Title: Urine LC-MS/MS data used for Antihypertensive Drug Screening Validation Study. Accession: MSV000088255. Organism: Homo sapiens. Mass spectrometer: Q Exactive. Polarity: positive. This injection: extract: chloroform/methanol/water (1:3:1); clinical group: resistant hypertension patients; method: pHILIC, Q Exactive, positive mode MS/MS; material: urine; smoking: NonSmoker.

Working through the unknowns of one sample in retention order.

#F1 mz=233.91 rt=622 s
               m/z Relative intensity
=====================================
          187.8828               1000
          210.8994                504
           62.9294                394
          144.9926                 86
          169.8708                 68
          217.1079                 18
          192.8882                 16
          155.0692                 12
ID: Reads as inorganic or metal-containing ion. Confidence 0.80.

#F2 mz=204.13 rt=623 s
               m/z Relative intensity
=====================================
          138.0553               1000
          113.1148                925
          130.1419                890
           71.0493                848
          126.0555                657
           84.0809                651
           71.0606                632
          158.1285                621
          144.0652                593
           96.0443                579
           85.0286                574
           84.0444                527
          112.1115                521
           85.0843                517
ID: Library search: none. No formula scored well.

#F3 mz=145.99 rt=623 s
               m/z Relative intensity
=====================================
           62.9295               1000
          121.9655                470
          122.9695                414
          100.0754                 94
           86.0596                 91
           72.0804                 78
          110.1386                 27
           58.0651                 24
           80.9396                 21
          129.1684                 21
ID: Reads as inorganic or metal-containing ion. Confidence 0.80.
